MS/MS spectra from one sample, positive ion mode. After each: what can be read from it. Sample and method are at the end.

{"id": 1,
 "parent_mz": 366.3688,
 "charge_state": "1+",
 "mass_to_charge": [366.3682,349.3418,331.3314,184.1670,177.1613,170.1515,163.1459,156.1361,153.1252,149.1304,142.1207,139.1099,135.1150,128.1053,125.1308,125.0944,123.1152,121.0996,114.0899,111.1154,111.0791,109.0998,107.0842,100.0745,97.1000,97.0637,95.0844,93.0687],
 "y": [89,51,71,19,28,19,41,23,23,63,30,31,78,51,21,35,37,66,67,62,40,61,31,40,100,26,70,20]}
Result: Precursor loses NH3 to 349.3418, H2O + NH3 to 331.3314. RT 2828 s.

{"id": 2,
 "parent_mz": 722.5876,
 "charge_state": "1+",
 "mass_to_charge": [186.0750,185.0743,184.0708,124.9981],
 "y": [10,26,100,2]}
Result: Candidate ion formulas, none certain: C42H80N3O4S+ (95% of fragment height). RT 3463 s.

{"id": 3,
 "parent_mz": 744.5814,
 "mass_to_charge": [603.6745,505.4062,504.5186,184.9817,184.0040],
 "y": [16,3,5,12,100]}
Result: Ion formula probably C42H81NO7P+. What was isolated is the M+2 isotope of that ion. RT 3644 s.

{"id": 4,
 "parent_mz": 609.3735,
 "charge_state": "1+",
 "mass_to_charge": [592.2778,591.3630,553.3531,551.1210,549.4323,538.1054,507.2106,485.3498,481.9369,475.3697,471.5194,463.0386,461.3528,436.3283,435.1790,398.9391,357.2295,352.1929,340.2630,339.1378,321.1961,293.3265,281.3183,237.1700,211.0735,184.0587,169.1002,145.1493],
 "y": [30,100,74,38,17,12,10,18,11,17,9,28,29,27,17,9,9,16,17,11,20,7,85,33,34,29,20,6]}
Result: Precursor loses H2O to 591.3630. Fragments with one fitting formula: 169.1002 C13H13+. RT 2847 s.

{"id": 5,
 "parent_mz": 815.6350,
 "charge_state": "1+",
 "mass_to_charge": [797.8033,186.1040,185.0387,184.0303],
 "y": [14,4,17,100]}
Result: Ion formula probably C48H88NaO8+. Another ion of the same compound would help confirm this. RT 3675 s.

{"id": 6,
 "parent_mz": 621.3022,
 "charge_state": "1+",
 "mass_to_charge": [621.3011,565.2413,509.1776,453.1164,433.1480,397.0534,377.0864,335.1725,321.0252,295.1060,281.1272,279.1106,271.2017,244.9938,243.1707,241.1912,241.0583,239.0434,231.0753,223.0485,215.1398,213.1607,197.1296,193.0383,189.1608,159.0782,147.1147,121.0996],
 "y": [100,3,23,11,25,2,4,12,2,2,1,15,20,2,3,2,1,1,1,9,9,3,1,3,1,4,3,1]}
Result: Precursor loses C4H8 to 565.2413. Candidate ion formulas, none certain: C31H45N2O11+ (89% of fragment height). RT 2605 s.

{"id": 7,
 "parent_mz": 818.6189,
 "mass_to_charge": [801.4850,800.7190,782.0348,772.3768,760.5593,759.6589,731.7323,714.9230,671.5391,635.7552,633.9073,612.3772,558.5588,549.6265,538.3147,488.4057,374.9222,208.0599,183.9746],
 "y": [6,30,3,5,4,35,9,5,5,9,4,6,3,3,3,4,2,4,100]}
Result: Ion formula probably C45H87NO9P+. What was isolated is the M+2 isotope of that ion. RT 3257 s.

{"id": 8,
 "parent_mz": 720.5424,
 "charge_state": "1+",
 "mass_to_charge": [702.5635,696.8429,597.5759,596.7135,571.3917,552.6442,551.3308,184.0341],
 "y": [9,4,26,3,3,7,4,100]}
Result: Ion formula probably C42H74NO8+. This scan alone may not settle the call. Some main peaks are unassigned, so the spectrum may be mixed. RT 3196 s.

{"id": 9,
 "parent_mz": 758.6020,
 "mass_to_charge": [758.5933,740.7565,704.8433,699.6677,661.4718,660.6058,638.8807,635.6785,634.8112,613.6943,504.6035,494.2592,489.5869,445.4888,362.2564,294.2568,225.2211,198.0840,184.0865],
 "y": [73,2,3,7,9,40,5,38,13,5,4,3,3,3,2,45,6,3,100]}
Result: Candidate ion formulas, none certain: C43H85NO7P+ (46% of fragment height). RT 3528 s.

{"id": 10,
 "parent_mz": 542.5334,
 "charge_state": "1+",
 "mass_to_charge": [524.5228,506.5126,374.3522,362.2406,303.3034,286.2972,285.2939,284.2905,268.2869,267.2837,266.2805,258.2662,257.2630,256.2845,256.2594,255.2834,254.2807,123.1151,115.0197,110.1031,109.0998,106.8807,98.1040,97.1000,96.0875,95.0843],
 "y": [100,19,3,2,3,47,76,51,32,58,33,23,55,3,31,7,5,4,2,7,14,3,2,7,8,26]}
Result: Precursor loses H2O to 524.5228, 2 H2O to 506.5126. RT 3438 s.

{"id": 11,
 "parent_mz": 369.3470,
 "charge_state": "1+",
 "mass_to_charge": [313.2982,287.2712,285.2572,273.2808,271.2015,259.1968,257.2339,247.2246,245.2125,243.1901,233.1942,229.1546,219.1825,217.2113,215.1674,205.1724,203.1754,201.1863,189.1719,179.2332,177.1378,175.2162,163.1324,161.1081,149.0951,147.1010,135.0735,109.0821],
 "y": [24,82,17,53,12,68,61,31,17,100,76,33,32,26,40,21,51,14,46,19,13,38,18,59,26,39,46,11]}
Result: Fragments with one fitting formula: 163.1324 C8H19O3+. RT 3122 s.

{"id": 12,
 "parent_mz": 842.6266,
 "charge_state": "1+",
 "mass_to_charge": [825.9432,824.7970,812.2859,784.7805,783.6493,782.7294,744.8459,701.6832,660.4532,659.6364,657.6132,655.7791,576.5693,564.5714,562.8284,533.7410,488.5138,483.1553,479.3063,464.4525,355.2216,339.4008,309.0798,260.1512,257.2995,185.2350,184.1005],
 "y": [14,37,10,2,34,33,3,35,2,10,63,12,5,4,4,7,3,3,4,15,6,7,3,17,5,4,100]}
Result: Ion formula probably C47H89NO9P+. RT 3300 s.

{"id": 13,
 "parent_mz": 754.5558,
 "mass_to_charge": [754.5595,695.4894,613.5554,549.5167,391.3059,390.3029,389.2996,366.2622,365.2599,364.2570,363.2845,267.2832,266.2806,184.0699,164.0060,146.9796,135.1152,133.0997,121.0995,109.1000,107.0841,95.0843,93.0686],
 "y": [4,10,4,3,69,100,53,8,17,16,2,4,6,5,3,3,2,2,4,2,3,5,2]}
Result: Candidate ion formulas, none certain: C41H76N3O9+ (72% of fragment height). RT 3465 s.

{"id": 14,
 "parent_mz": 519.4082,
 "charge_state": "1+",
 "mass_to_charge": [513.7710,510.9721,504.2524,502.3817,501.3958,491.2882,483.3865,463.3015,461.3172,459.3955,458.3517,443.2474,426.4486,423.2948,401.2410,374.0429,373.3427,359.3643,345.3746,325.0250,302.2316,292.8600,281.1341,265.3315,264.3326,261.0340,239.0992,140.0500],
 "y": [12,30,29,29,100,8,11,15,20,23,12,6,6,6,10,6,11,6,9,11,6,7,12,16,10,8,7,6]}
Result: Precursor loses NH3 to 502.3817, H2O to 501.3958, 2 H2O to 483.3865. RT 2887 s.

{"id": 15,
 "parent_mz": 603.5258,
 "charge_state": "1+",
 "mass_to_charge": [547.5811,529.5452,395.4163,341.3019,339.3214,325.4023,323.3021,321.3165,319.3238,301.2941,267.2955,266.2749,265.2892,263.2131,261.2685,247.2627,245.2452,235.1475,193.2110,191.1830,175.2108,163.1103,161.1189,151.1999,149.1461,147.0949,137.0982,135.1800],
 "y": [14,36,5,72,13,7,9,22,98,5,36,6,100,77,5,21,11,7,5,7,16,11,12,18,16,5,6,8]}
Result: Ion formula probably C39H69O4+. What was isolated is the M+2 isotope of that ion. RT 3146 s.

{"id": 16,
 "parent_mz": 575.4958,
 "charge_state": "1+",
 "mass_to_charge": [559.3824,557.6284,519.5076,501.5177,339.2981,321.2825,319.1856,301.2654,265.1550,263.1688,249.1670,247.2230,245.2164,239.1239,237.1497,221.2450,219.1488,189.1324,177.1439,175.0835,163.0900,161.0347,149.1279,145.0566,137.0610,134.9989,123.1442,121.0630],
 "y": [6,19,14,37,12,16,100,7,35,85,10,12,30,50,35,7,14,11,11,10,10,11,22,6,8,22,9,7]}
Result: Fragments with one fitting formula: 149.1279 C6H17N2O2+. RT 2703 s.

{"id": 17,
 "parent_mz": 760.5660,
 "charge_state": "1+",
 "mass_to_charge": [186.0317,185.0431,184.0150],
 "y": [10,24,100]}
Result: Tentatively the lipid PC 34:2 (C42H80NO8P, [M+H]+). What was isolated is the M+2 isotope of that ion. RT 3248 s.

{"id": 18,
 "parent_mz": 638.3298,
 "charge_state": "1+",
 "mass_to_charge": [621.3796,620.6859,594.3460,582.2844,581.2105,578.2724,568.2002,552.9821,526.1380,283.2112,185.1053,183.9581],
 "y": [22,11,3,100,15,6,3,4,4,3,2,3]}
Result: Candidate ion formulas, none certain: C29H53NO12P+ (33% of fragment height). RT 2633 s.

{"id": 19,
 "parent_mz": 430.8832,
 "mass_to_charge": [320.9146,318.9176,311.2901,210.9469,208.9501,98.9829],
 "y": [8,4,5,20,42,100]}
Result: Reads as inorganic or metal-containing ion. RT 2603 s.

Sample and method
Organism or sample type: Homo sapiens
MS platform: LTQ Orbitrap Velos
Run details: strain: Calu-3; method: lipidomics LC-MS/MS, positive mode, C18 column, LTQ Orbitrap Velos; extract: MPLEx chloroform/methanol, organic phase (lipids); treatment: pandemic H1N1 influenza virus (Cal04); time: 48 h; material: cultured lung cells, lipid extract
Title: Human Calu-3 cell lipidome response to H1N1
Keywords: omics, lipidomics, H7N9
